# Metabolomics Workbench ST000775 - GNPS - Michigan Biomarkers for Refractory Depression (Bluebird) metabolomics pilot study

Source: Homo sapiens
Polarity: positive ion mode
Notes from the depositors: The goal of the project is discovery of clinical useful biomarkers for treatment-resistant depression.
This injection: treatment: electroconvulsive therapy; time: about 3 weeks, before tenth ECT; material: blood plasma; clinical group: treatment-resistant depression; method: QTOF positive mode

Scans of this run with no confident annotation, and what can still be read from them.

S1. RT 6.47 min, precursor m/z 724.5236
147.1265:1 184.0720:1 219.1743:1 290.2836:1[C20H36N+] 292.2915:1 303.2795:1 335.2556:6 337.2745:21[C21H37O3+] 363.2895:1 388.2637:8 388.2905:1 390.2635:1[C23H36NO4+] 390.2798:3 460.2863:1[C23H43NO6P+] 575.5020:2[C37H67O4+] 583.5095:25[C39H67O3+] 706.5234:1 724.5246:100[C41H75NO7P+ (precursor)]
Best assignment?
A weak lead: PE O-36:5, C41H74NO7P, [M+H]+. (p = 0.59)

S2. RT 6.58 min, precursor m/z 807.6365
146.9817:4 184.0736:100[C5H15NO4P+] 185.0759:4 602.5220:9 623.5015:7 624.5015:43[C36H69N2O4P+•] 747.4898:6 748.4927:54 784.5837:8 785.5914:4 789.6284:4 804.9653:3
Identity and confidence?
A weak lead: SM 42:5;O2, C47H87N2O6P, [M+H]+. (p = 0.68)

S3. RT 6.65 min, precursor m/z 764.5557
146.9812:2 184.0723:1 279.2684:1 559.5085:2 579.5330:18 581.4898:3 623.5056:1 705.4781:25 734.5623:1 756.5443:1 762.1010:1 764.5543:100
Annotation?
Composition C42H80NNaO7P+; not identified further. Another ion of the same compound would help confirm this.

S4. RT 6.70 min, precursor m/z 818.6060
184.0736:30[C5H15NO4P+] 760.5818:100[C46H81O6P+•] 818.6039:96[C48H85NO7P+ (precursor)]
What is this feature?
Likely formula C48H84NO7P ([M+H]+, ion C48H85NO7P+). (p = 0.83)

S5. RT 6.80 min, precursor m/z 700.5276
266.2856:3 279.2696:3 337.2744:82[C21H37O3+] 364.2616:37[C18H39NO4P+] 460.2821:6[C23H43NO6P+] 559.5088:24[C37H67O3+] 682.5167:3[C39H73NO6P+] 700.5278:100[C39H75NO7P+ (precursor)]
What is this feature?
A weak lead: PE O-34:3, C39H74NO7P, [M+H]+. (p = 0.58)

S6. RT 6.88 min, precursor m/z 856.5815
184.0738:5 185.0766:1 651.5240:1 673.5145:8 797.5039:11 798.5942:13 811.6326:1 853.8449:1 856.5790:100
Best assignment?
Composition C48H84NNaO8P+; not identified further.

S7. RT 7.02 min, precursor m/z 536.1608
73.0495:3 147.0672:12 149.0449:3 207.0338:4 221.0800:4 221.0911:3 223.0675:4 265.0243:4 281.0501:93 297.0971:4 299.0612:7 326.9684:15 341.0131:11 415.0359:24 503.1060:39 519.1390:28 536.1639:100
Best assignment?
Likely siloxane background ion. (p = 0.95)

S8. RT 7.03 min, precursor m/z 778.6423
184.0734:17 637.5521:9[C36H78O6P+] 720.5882:100[C40H83NO7P+]
What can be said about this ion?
Probably SM 37:1;O3, C42H85N2O7P, as [M+NH4]+. (p = 0.78)

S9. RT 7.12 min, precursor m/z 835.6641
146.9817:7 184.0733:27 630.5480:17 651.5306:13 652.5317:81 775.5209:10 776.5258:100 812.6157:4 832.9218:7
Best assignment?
Best ion formula, uncertain: C49H92N2O6P+.

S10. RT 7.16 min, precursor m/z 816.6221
184.0732:10 185.0762:4 186.0779:3 187.0801:1 633.5235:1 757.5142:6 758.5654:13[C44H80NaO6P+•] 813.6185:1 814.0099:1 816.6205:100[C47H88NNaO6P+ (precursor)]
What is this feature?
Best ion formula, uncertain: C47H88NNaO6P+. Another ion of the same compound would help confirm this. (p = 0.73)

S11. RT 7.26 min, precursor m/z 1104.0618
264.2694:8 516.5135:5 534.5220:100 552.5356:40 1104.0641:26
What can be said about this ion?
Best ion formula, uncertain: C70H139N2O6+. Some main peaks are unassigned, so the spectrum may be mixed.

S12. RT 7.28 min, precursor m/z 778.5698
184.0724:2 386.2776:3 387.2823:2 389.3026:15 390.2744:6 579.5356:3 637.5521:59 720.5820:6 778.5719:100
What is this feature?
Losses from the precursor: C2H8NO4P to 637.5521. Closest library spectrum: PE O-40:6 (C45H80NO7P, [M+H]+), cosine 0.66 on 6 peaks; too weak to name it.

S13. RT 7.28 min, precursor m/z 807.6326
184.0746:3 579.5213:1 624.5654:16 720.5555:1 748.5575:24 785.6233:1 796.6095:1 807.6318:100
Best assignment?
Composition C45H89N2NaO6P+; not identified further.

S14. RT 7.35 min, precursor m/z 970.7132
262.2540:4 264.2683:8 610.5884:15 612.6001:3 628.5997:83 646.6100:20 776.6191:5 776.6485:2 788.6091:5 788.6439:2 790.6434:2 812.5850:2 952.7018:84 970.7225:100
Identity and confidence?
Composition C54H100NO13+; not identified further.

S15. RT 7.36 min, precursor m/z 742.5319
120.9664:1 164.0089:4[C2H8NNaO4P+] 184.0756:5[C12H10NO+] 294.3082:1 337.2804:1 429.2485:1 579.5340:9 601.5142:10[C37H70NaO4+] 699.4943:10[C37H73NaO8P+] 707.6165:1 725.5421:1 742.5402:100[C39H78NNaO8P+ (precursor)]
Annotation?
Best ion formula, uncertain: C39H78NNaO8P+. Likely class: Glycerophospholipids. (p = 0.87)

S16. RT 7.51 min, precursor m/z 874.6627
184.0732:17[C5H15NO4P+] 185.0753:1 815.6340:7[C50H88O6P+] 816.6362:66[C50H89O6P+•] 874.6658:100[C52H93NO7P+ (precursor)]
What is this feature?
A weak lead: PC O-44:7, C52H92NO7P, [M+H]+. Another ion of the same compound would help confirm this. (p = 0.52)

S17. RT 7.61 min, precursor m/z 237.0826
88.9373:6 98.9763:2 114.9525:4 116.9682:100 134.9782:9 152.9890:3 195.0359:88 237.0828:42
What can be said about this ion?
Probably not a sample metabolite as such: calcium adduct ion, CaC8H21O3S+. (p = 0.93)

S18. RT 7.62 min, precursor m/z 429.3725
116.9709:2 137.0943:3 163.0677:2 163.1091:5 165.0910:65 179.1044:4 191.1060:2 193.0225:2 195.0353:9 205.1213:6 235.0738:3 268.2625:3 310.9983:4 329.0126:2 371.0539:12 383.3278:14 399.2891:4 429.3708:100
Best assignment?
Formula candidates: C29H49O2+, score 0.12.

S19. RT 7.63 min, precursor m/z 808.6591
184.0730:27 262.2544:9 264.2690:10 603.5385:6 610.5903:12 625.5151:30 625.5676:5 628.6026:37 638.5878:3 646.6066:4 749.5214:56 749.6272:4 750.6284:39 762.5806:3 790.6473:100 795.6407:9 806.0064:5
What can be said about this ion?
Composition C48H90NO8+; not identified further.

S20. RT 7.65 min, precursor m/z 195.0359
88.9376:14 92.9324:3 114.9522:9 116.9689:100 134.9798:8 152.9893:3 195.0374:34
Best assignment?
Likely inorganic or metal-containing ion. (p = 0.80)

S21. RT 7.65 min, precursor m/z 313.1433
59.0633:5 71.0923:3 91.0555:77[C7H7+] 116.9686:4 149.0235:100[C8H5O3+] 184.1054:4 196.0342:7 196.0450:2 205.0836:35 296.2010:3 313.1404:9
Annotation?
[M+H]+ of C19H20O4; probably Benzyl butyl phthalate, CCCCOC(=O)c1ccccc1C(=O)OCc1ccccc1 or a near isomer. Likely class: Benzene and substituted derivatives. A better scan would help confirm this. (p = 0.87).
Structure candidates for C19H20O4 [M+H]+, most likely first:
  Benzyl butyl phthalate, CCCCOC(=O)c1ccccc1C(=O)OCc1ccccc1: 0.87
  not listed: 0.13

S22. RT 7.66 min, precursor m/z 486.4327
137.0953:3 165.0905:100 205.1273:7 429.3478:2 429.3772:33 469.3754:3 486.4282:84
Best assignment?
Formula candidates: C29H60NO2S+, score 0.18.

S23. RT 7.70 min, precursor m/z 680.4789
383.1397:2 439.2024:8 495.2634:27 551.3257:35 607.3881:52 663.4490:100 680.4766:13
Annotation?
Best ion formula, uncertain: C42H67NO4P+. Another ion of the same compound would help confirm this.

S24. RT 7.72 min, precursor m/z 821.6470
184.0736:6 264.2704:1 586.5865:1 598.5696:1 612.5977:1 614.6274:1 630.6318:1 638.5828:11 761.4008:1 761.4351:3 762.5717:19 763.5985:11[C44H85NaO6P+] 763.6507:2 792.1058:1 813.6833:4 818.9936:1 821.6467:100[C46H91N2NaO6P+ (precursor)]
What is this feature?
Best ion formula, uncertain: C46H91N2NaO6P+. Likely class: Sphingolipids. (p = 0.90)

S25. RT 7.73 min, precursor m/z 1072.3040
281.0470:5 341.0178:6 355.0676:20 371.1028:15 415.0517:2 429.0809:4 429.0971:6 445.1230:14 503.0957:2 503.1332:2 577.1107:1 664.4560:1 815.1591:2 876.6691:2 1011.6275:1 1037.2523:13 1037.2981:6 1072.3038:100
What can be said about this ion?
Likely siloxane background ion. A better scan would help confirm this. (p = 0.93)
